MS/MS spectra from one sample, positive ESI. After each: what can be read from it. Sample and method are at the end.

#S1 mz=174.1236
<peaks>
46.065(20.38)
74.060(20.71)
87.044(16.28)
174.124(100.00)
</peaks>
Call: Likely formula C7H15N3O2 ([M+H]+, ion C7H16N3O2+). Confidence 0.89. CE 30.

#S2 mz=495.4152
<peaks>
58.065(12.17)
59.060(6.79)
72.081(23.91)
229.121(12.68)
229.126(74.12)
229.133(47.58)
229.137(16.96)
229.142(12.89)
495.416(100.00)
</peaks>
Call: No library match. Formula: undetermined. By mass alone: 72.081 C4H10N+, 59.060 C2H7N2+, 58.065 C3H8N+. CE 30.

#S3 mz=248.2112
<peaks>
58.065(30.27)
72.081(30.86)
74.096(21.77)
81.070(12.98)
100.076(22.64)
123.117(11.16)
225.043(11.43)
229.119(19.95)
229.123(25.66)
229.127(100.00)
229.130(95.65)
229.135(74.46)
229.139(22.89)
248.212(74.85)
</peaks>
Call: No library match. Formula: undetermined. By mass alone: 123.117 C9H15+, 81.070 C6H9+, 74.096 C4H12N+, 72.081 C4H10N+, 58.065 C3H8N+. CE 30.

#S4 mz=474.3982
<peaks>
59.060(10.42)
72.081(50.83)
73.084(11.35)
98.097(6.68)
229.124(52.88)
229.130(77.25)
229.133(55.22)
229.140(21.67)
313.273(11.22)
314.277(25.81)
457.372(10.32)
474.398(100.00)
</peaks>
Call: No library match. Formula: undetermined. Neutral losses: NH3 to 457.372. By mass alone: 98.097 C6H12N+, 72.081 C4H10N+, 59.060 C2H7N2+. CE 30.

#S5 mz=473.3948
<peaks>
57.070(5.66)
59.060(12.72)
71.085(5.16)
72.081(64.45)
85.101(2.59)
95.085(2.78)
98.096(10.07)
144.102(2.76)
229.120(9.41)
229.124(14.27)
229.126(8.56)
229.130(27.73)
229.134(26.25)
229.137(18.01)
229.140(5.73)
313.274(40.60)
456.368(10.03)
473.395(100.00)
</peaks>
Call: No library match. Formula: undetermined. Neutral losses: NH3 to 456.368. By mass alone: 98.096 C6H12N+, 72.081 C4H10N+, 71.085 C5H11+, 59.060 C2H7N2+, 57.070 C4H9+. CE 30.

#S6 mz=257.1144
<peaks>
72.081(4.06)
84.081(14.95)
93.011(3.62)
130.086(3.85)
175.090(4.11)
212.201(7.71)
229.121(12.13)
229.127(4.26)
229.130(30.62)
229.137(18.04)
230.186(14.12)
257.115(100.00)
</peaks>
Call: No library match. Formula: undetermined. By mass alone: 130.086 C6H12NO2+, 84.081 C5H10N+, 72.081 C4H10N+. Possible markers: 84.081 (lysine or pipecolate immonium). CE 30.

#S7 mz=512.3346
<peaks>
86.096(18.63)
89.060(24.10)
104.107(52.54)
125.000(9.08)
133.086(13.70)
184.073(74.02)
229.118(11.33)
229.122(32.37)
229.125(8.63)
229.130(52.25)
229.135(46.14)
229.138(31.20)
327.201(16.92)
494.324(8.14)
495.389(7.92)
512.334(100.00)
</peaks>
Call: A weak lead: LPC 16:0;O, C24H50NO8P, [M+H]+. Confidence 0.79. CE 30.

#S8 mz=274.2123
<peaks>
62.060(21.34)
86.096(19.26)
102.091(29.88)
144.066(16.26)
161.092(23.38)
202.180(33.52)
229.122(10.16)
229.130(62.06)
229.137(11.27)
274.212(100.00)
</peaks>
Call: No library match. Formula: undetermined. By mass alone: 161.092 C6H13N2O3+, 144.066 C6H10NO3+, 102.091 C5H12NO+, 86.096 C5H12N+, 62.060 C2H8NO+. Possible markers: 86.096 (leucine or isoleucine immonium). CE 30.

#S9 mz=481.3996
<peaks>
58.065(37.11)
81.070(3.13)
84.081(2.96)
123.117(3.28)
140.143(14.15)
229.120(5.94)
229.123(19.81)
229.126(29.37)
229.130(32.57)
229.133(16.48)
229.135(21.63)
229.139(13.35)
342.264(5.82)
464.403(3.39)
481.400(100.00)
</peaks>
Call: Tentative composition C28H53N2O4+. The call may need more than this one scan. Confidence 0.61. CE 30.
Chance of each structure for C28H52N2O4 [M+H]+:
- 13% Bis(2,2,6,6-tetramethyl-4-piperidyl)sebacate, CC1(C)CC(OC(=O)CCCCCCCCC(=O)OC2CC(C)(C)NC(C)(C)C2)CC(C)(C)N1
- 3% CCCCCCCC(C(=O)OC1CC(C)(C)NC(C)(C)C1)C(=O)OC1CC(C)(C)NC(C)(C)C1
- 3% bis(2,2,6,6-tetramethylpiperidin-3-yl) decanedioate, CC1(C)CCC(OC(=O)CCCCCCCCC(=O)OC2CCC(C)(C)NC2(C)C)C(C)(C)N1
- 81% something else

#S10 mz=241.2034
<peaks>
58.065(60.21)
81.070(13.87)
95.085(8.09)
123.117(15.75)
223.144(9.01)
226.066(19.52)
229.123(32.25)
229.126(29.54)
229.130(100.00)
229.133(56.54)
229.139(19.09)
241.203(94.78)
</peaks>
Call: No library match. Formula: undetermined. By mass alone: 58.065 C3H8N+. CE 30.

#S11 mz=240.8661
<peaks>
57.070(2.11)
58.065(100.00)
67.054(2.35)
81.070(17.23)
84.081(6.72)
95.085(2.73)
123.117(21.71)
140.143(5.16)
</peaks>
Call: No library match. Formula: undetermined. CE 30.

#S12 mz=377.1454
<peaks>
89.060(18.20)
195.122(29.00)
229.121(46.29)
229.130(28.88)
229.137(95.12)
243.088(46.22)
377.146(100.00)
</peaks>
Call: Tentative composition C17H21N4O6+. Class: Pteridines and derivatives. Confidence 0.72. CE 30.

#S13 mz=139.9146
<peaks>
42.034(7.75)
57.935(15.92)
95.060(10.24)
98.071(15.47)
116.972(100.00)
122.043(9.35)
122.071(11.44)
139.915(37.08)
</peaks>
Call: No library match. Formula: undetermined. CE 30.

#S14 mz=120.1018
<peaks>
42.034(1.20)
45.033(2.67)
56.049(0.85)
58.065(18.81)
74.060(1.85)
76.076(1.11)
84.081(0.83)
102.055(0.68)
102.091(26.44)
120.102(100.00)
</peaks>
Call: [M+H]+ of C5H13NO2, probably Methyldiethanolamine, CN(CCO)CCO. Class: Organonitrogen compounds. Confidence 0.70. CE 30.
Chance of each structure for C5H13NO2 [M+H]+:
- 70% Methyldiethanolamine, CN(CCO)CCO
- 30% something else

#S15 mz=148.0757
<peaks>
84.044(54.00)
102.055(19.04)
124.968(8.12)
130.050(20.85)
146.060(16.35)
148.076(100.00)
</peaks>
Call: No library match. Formula: undetermined. CE 30.

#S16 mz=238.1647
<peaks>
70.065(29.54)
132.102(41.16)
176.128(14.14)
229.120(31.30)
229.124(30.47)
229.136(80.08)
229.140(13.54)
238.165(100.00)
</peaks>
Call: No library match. Formula: undetermined. By mass alone: 132.102 C6H14NO2+. CE 30.

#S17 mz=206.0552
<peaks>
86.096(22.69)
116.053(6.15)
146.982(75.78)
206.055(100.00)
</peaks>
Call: [M+Na]+ of C5H14NO4P, probably Phosphocholine, C[N+](C)(C)CCOP(=O)([O-])O. Class: Organic phosphoric acids and derivatives. Confidence 0.89. CE 30.
Chance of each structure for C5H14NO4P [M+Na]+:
- 89% Phosphocholine, C[N+](C)(C)CCOP(=O)([O-])O
- 11% something else

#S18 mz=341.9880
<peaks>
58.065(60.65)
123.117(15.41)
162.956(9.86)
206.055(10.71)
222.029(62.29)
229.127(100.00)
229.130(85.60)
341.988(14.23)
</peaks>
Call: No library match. Formula: undetermined. By mass alone: 123.117 C9H15+, 58.065 C3H8N+. CE 30.

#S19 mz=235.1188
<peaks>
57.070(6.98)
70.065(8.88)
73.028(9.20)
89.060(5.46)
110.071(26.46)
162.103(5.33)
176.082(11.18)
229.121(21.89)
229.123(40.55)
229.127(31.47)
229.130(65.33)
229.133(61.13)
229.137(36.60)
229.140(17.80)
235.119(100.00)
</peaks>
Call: Tentative composition C11H15N4O2+. Some main peaks are unassigned, so the spectrum may be mixed. CE 30.

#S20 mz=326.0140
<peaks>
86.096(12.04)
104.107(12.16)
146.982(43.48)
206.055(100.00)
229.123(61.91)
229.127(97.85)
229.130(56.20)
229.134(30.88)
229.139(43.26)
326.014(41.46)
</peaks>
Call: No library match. Formula: undetermined. By mass alone: 104.107 C5H14NO+, 86.096 C5H12N+. CE 30.

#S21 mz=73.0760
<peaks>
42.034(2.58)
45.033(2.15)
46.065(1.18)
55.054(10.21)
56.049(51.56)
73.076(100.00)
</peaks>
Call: Likely formula C3H8N2 ([M+H]+, ion C3H9N2+). Confidence 0.92. CE 30.

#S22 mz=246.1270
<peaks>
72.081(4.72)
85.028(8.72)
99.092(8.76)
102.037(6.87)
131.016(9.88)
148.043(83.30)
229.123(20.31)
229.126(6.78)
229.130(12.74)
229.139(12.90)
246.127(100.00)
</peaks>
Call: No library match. Ranked ion formulas (unconfirmed): C10H20N3O2S+, score 0.28. By mass alone: 99.092 C5H11N2+, 85.028 C4H5O2+, 72.081 C4H10N+. CE 30.

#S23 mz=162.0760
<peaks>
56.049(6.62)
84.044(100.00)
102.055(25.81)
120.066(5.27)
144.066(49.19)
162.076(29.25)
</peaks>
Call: Tentatively methyl glutamate, COC(=O)C(N)CCC(=O)O (C6H11NO4, [M+H]+). Class: Carboxylic acids and derivatives. Confidence 0.60. CE 30.
Chance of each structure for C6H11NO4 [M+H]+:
- 60% methyl glutamate, COC(=O)C(N)CCC(=O)O
- 40% something else

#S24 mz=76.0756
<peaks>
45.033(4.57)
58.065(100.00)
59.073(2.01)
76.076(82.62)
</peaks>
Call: Tentatively 1-Amino-2-propanol, CC(O)CN (C3H9NO, [M+H]+). Class: Organonitrogen compounds. Confidence 0.52. CE 30.
Chance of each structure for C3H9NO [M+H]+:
- 52% 1-Amino-2-propanol, CC(O)CN
- 10% 3-Amino-1-propanol, NCCCO
- 5% Alaninol, CC(N)CO
- 33% something else

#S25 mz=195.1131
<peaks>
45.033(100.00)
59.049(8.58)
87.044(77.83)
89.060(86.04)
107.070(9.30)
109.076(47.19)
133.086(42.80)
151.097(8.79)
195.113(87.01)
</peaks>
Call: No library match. Ranked ion formulas (unconfirmed): C10H15N2O2+, score 0.42. By mass alone: 109.076 C6H9N2+, 89.060 C4H9O2+, 87.044 C4H7O2+, 59.049 C3H7O+, 45.033 C2H5O+. Possible markers: 89.060 (polyethylene glycol unit). CE 30.
